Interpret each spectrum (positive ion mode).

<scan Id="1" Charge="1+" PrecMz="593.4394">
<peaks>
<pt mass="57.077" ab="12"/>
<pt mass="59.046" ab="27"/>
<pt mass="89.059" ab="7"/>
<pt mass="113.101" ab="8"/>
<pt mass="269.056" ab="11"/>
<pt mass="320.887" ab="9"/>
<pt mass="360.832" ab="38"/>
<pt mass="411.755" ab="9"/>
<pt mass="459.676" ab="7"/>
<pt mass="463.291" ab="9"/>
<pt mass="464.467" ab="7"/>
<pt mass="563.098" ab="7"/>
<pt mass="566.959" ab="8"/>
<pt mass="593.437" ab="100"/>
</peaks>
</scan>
By mass alone: 89.059 C4H9O2+. Often a marker: 89.059 (polyethylene glycol unit); isomers are possible. No formula scored well. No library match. It comes off at 3.1 min.

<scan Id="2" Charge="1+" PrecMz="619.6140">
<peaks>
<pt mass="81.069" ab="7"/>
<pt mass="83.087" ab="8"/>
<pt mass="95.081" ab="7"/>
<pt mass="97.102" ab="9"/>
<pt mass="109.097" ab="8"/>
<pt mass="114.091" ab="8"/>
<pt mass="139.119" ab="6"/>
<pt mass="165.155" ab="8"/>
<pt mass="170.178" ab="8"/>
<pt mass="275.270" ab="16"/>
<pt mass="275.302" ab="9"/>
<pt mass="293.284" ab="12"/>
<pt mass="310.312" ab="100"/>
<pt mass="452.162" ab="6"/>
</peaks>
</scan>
The ion at 310.312 would be the monomer if this is a proton-bound dimer. By mass alone: 114.091 C6H12NO+, 97.102 C7H13+, 81.069 C6H9+. No formula scored well. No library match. It comes off at 3.3 min.

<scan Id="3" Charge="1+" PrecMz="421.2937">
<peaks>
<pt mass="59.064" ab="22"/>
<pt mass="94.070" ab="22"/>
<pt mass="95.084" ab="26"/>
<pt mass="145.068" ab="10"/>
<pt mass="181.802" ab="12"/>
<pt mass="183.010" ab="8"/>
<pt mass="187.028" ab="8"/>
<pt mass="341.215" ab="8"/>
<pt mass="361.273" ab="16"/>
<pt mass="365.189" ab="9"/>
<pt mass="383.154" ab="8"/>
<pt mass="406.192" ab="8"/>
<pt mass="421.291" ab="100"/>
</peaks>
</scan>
Tentative composition C23H42NaO5+. This ion alone may not settle the call. It comes off at 3.3 min.

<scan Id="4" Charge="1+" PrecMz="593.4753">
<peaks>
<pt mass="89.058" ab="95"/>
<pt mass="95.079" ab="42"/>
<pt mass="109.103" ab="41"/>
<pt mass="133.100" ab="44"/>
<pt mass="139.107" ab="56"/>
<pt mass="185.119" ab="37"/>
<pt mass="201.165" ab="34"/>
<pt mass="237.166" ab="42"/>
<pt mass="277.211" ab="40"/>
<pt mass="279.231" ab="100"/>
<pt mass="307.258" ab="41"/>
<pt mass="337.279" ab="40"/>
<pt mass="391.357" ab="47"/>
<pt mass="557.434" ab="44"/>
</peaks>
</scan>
By mass alone: 133.100 C10H13+. No formula scored well. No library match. It comes off at 3.3 min.

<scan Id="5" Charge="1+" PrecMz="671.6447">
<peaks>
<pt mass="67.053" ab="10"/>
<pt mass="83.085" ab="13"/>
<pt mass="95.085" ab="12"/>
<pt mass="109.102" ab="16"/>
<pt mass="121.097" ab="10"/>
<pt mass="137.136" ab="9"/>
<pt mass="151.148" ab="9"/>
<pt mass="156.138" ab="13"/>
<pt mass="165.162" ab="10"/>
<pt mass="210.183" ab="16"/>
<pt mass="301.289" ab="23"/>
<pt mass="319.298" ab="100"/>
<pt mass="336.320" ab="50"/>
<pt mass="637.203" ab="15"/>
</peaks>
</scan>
By mass alone: 165.162 C12H21+, 156.138 C9H18NO+, 151.148 C11H19+, 95.085 C7H11+, 83.085 C6H11+. No formula scored well. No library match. It comes off at 3.4 min.

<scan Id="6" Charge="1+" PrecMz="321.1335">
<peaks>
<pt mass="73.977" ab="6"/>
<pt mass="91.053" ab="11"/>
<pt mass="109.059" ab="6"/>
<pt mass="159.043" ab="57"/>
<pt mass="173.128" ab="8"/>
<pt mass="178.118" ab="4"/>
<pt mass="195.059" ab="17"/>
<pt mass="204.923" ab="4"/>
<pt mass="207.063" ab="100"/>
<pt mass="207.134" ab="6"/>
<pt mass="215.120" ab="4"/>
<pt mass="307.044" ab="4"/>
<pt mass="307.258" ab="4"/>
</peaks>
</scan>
Composition C17H21O6+; not identified further. Some main peaks are unassigned, so the spectrum may be mixed. It comes off at 3.4 min.

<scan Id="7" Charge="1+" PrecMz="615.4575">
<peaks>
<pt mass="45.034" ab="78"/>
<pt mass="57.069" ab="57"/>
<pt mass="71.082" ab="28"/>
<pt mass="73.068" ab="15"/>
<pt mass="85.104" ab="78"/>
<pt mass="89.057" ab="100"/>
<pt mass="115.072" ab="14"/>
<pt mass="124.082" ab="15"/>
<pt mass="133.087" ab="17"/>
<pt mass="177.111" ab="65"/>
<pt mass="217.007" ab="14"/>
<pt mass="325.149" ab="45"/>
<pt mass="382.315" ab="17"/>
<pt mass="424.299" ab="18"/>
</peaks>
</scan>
By mass alone: 57.069 C4H9+, 45.034 C2H5O+. No formula scored well. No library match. It comes off at 3.4 min.

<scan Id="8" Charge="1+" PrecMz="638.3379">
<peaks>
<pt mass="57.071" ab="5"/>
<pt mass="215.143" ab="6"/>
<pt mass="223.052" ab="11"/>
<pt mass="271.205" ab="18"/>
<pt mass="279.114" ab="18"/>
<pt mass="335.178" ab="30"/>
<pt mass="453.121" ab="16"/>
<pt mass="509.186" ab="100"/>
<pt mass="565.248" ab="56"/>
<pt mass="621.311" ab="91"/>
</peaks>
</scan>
Tentative composition C33H54NO7P2+. It comes off at 3.6 min.
Peaks:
  215.143 = C15H19O+
  223.052 = C11H12O3P+
  271.205 = C19H27O+
  279.114 = C15H20O3P+
  453.121 = C21H27O7P2+ (loss of C12H27N)
  565.248 = C29H43O7P2+ (loss of C4H11N)
  621.311 = C33H51O7P2+ (loss of NH3)
Chance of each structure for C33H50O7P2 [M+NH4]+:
  CC(C)(C)c1ccc(OP2OCC3(CO2)COP(=O)(Oc2ccc(C(C)(C)C)cc2C(C)(C)C)OC3)c(C(C)(C)C)c1: 39%
  none of these: 61%

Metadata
Preparation in this study: Urine frozen at -80 C; analysed by Q-TOF LC-MS/MS in positive mode; pooled group samples injected at two volumes.
Method: Q-TOF LC-MS/MS positive mode
Run type: pooled QC
Data set: Metabolomics Workbench ST000329 - GNPS - Minimal change disease and focal segmental sclerosis in urine
Tags: Metabolomics Workbench, ST000329, Metabolomics
MassIVE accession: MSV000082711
